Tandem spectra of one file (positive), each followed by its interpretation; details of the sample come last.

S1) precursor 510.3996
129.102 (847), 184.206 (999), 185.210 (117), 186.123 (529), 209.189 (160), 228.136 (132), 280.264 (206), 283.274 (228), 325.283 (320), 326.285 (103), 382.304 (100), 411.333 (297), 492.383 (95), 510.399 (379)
Ion formula probably C27H52N5O4+. It comes off at 5.6 min.
Peak formulas, by exact mass: 129.102 C6H13N2O+ | 184.206 C12H26N+ | 186.123 C8H16N3O2+ | 209.189 C14H25O+ | 280.264 C18H34NO+ | 283.274 C17H35N2O+ | 325.283 C19H37N2O2+ | 382.304 C21H40N3O3+ | 411.333 C22H43N4O3+ (C5H9NO lost) | 510.399 precursor
Structure candidates for C27H51N5O4 [M+H]+, most likely first: CCCCCCCCCCCC1CC(=O)NCC(=O)NC(CCCCN)C(=O)NC(C(C)C)C(=O)N1 0.18 | CCCCCCCCCC1CC(=O)NCC(=O)NC(CCCCN)C(=O)NC(CC(C)(C)C)C(=O)N1 0.04 | not listed 0.78

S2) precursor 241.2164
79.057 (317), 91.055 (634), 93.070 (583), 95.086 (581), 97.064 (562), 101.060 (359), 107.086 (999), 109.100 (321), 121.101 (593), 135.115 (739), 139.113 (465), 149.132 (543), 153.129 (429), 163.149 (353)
Likely formula C15H28O2 ([M+H]+, ion C15H29O2+). It comes off at 6.0 min.
Peak formulas, by exact mass: 91.055 C7H7+ | 93.070 C7H9+ | 95.086 C7H11+ | 97.064 C6H9O+ | 101.060 C5H9O2+ | 107.086 C8H11+ | 109.100 C8H13+ | 121.101 C9H13+ | 139.113 C9H15O+ | 153.129 C10H17O+ (C5H12O lost) | 163.149 C12H19+ (C3H10O2 lost)

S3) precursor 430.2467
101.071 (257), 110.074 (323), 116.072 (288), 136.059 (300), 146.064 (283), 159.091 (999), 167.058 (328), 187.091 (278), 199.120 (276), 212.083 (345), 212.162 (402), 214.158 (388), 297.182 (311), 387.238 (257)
Precursor loses HNCO to 387.238. Fragments with one fitting formula: 116.072 C5H10NO2+, 101.071 C4H9N2O+. It comes off at 5.5 min.

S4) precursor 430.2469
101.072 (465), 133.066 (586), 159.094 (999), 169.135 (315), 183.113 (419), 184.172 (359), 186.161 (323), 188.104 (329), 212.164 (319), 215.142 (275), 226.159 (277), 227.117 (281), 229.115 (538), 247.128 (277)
Fragments with one fitting formula: 101.072 C4H9N2O+. It comes off at 5.7 min.

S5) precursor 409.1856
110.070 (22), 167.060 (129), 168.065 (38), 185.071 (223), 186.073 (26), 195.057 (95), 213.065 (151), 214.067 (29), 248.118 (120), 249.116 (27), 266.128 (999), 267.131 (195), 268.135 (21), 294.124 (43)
[M+H]+ of C22H24N4O4; a weak lead is CC(C)C(NC(=O)c1cc2c(cn1)[nH]c1ccccc12)C(=O)N1CCCC1C(=O)O or something close to it. It comes off at 5.5 min.
Peak formulas, by exact mass: 167.060 C11H7N2+ | 185.071 C11H9N2O+ | 195.057 C12H7N2O+ | 213.065 C12H9N2O2+ | 248.118 C16H14N3+ | 266.128 C16H16N3O+ | 294.124 C17H16N3O2+
Structure candidates for C22H24N4O4 [M+H]+, most likely first: CC(C)C(NC(=O)c1cc2c(cn1)[nH]c1ccccc12)C(=O)N1CCCC1C(=O)O 0.63 | not listed 0.37

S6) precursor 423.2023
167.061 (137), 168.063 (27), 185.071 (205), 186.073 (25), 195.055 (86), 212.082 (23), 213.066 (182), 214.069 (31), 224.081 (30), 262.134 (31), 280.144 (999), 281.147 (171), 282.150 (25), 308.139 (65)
[M+H]+ of C23H26N4O4; a weak lead is CC(C)CC(NC(=O)c1cc2c(cn1)[nH]c1ccccc12)C(=O)N1CCCC1C(=O)O or something close to it. Likely class: Carboxylic acids and derivatives. It comes off at 5.8 min.
Peak formulas, by exact mass: 167.061 C11H7N2+ | 185.071 C11H9N2O+ | 195.055 C12H7N2O+ | 213.066 C12H9N2O2+ | 280.144 C17H18N3O+ | 308.139 C18H18N3O2+
Structure candidates for C23H26N4O4 [M+H]+, most likely first: CC(C)CC(NC(=O)c1cc2c(cn1)[nH]c1ccccc12)C(=O)N1CCCC1C(=O)O 0.67 | CCC(C)C(NC(=O)c1cc2c(cn1)[nH]c1ccccc12)C(=O)N1CCCC1C(=O)O 0.06 | not listed 0.27

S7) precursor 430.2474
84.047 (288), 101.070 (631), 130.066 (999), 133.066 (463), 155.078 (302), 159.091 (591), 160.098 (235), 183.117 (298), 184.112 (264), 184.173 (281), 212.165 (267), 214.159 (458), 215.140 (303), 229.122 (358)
Fragments with one fitting formula: 101.070 C4H9N2O+. It comes off at 5.7 min.

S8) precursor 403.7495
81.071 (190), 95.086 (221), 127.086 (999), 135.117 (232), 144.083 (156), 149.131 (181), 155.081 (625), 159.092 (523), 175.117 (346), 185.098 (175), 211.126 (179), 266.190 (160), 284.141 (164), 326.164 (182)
Fragments with one fitting formula: 95.086 C7H11+, 81.071 C6H9+. It comes off at 5.6 min.

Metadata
Source given for the study: environmental samples
MS platform: maXis
Preparation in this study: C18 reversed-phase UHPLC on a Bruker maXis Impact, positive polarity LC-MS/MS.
Material: bacterial isolate
Setting: cave
Dataset: Cave Bacteria Metabolic Profiling
MassIVE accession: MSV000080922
